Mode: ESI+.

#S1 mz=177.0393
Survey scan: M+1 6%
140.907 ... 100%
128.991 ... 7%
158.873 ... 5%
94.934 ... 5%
Ion formula probably C6H9O6+. Some main peaks are unassigned, so the spectrum may be mixed. Retention 17.8 min. CE 35.

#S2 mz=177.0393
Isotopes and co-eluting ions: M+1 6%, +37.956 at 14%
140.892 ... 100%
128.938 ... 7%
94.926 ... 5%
Ion formula probably C6H9O6+. Some main peaks are unassigned, so the spectrum may be mixed. Retention 18.1 min. CE 35.

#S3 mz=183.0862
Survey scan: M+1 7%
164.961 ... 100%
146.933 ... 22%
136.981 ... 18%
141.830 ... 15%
Ion formula probably C6H15O6+. This scan alone may not settle the call. Some main peaks are unassigned, so the spectrum may be mixed. Retention 19.1 min. CE 35.

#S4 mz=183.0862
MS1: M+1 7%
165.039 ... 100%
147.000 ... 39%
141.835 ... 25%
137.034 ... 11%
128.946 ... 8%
Ion formula probably C6H15O6+. Some main peaks are unassigned, so the spectrum may be mixed. Retention 20.0 min. CE 35.

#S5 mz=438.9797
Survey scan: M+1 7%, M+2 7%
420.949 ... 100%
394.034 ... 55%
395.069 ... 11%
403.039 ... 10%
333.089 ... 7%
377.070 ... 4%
Likely inorganic or metal-containing ion. This scan alone may not settle the call. Retention 20.3 min. CE 35.

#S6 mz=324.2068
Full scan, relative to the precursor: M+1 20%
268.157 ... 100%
Ion formula probably C20H26N3O+. Retention 20.9 min. CE 35.
Peaks:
268.157: C17H20N2O+•

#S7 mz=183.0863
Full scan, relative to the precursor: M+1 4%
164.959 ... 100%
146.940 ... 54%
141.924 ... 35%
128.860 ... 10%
Ion formula probably C6H15O6+. This scan alone may not settle the call. Some main peaks are unassigned, so the spectrum may be mixed. Retention 21.0 min. CE 35.

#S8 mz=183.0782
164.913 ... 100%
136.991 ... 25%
Ion formula probably C6H16O4P+. This scan alone may not settle the call. Some main peaks are unassigned, so the spectrum may be mixed. Retention 24.0 min. CE 35.

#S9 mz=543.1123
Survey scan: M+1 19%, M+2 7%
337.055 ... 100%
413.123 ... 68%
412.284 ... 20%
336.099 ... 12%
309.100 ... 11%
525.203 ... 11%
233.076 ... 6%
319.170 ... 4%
Formula candidates: C20H24N4O12P+ 0.09. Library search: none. Retention 25.2 min. CE 35.

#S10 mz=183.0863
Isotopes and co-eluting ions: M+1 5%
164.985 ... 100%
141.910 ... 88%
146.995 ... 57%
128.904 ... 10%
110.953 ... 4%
Ion formula probably C6H15O6+. Some main peaks are unassigned, so the spectrum may be mixed. Retention 25.7 min. CE 35.

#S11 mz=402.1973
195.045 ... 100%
Formula candidates: C18H33N3O3PS+ 0.20. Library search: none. The spectrum may be mixed. Retention 27.5 min. CE 35.

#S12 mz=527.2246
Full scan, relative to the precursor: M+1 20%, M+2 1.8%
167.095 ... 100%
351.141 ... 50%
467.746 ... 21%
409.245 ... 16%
Formula candidates: C24H35N2O11+ 0.20. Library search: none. Retention 28.5 min. CE 35.

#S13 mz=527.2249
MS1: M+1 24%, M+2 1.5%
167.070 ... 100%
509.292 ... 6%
No formula scored well. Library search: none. Retention 29.0 min. CE 35.

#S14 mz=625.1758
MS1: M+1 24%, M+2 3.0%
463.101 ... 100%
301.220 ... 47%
The ion is C28H33O16+. This scan alone may not settle the call. Retention 30.0 min. CE 35.
Peaks:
463.101: C25H19O9+

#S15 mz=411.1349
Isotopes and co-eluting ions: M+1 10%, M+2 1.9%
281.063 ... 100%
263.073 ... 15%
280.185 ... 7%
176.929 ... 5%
Formula candidates: C20H24N2NaO4S+ 0.08. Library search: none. Retention 31.5 min. CE 35.

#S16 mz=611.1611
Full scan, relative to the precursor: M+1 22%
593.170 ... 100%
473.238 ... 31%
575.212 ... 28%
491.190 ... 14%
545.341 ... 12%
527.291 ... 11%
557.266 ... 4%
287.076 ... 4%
Ion formula probably C27H31O16+. Some main peaks are unassigned, so the spectrum may be mixed. Retention 31.6 min. CE 35.

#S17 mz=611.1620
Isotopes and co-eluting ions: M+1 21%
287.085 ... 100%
The ion is C27H31O16+. This scan alone may not settle the call. Retention 32.1 min. CE 35.
Ranked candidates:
Cyanidin-3-O-sophoroside, [O-]c1cc(-c2[o+]c3cc(O)cc(O)c3cc2OC2OC(CO)C(O)C(O)C2OC2OC(CO)C(O)C(O)C2O)ccc1O as [M+H]+: 0.20
cyanidin 3,7-di-O-glucoside, OCC1OC(Oc2cc3c(O)cc(=[O+]C4OC(CO)C(O)C(O)C4O)cc-3oc2-c2ccc(O)c(O)c2)C(O)C(O)C1O as [M]+: 0.05
kaempferol-3-O-hexoxyl-hexoside, O=c1c(OC2OC(COC3OC(CO)C(O)C(O)C3O)C(O)C(O)C2O)c(-c2ccc(O)cc2)oc2cc(O)cc(O)c12 as [M+H]+: 0.04
Luteolin 7-O-sophoroside, O=c1cc(-c2ccc(O)c(O)c2)oc2cc(OC3OC(CO)C(O)C(O)C3OC3OC(CO)C(O)C(O)C3O)cc(O)c12 as [M+H]+: 0.03
other: 0.68

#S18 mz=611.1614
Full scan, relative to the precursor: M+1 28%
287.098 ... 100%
The ion is C27H31O16+. This scan alone may not settle the call. Retention 32.2 min. CE 35.
Ranked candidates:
Cyanidin-3-O-sophoroside, [O-]c1cc(-c2[o+]c3cc(O)cc(O)c3cc2OC2OC(CO)C(O)C(O)C2OC2OC(CO)C(O)C(O)C2O)ccc1O as [M+H]+: 0.20
cyanidin 3,7-di-O-glucoside, OCC1OC(Oc2cc3c(O)cc(=[O+]C4OC(CO)C(O)C(O)C4O)cc-3oc2-c2ccc(O)c(O)c2)C(O)C(O)C1O as [M]+: 0.05
kaempferol-3-O-hexoxyl-hexoside, O=c1c(OC2OC(COC3OC(CO)C(O)C(O)C3O)C(O)C(O)C2O)c(-c2ccc(O)cc2)oc2cc(O)cc(O)c12 as [M+H]+: 0.04
Luteolin 7-O-sophoroside, O=c1cc(-c2ccc(O)c(O)c2)oc2cc(OC3OC(CO)C(O)C(O)C3OC3OC(CO)C(O)C(O)C3O)cc(O)c12 as [M+H]+: 0.03
other: 0.68
Peaks:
287.098: C9H19O10+

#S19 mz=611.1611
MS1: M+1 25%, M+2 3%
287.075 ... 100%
The ion is C27H31O16+. This scan alone may not settle the call. Retention 32.2 min. CE 35.
Ranked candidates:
Cyanidin-3-O-sophoroside, [O-]c1cc(-c2[o+]c3cc(O)cc(O)c3cc2OC2OC(CO)C(O)C(O)C2OC2OC(CO)C(O)C(O)C2O)ccc1O as [M+H]+: 0.20
cyanidin 3,7-di-O-glucoside, OCC1OC(Oc2cc3c(O)cc(=[O+]C4OC(CO)C(O)C(O)C4O)cc-3oc2-c2ccc(O)c(O)c2)C(O)C(O)C1O as [M]+: 0.05
kaempferol-3-O-hexoxyl-hexoside, O=c1c(OC2OC(COC3OC(CO)C(O)C(O)C3O)C(O)C(O)C2O)c(-c2ccc(O)cc2)oc2cc(O)cc(O)c12 as [M+H]+: 0.04
Luteolin 7-O-sophoroside, O=c1cc(-c2ccc(O)c(O)c2)oc2cc(OC3OC(CO)C(O)C(O)C3OC3OC(CO)C(O)C(O)C3O)cc(O)c12 as [M+H]+: 0.03
other: 0.68
Peaks:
287.075: C12H15O8+

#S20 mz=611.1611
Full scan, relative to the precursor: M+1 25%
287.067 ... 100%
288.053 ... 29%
The ion is C27H31O16+. This scan alone may not settle the call. Retention 32.3 min. CE 35.

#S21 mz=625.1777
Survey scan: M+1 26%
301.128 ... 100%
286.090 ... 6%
Ion formula probably C28H33O16+. This scan alone may not settle the call. Retention 34.1 min. CE 35.
Peaks:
301.128: C14H21O7+

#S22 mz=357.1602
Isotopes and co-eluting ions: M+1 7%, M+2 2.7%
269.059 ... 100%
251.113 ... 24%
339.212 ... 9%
Formula candidates: C23H21N2O2+ 0.08. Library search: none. Retention 34.7 min. CE 35.

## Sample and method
Listed for the study as a whole: Petroselinum crispum, blank sample
Instrument: LTQ-FT (Thermo Fisher Scientific)
Sample metadata: tissue: shoot; organism: Petroselinum crispum; treatment: cultivation shelf grown, 15N labeled; cultivar: Paramount
Title: LC-MS analysis of parsley
Accession: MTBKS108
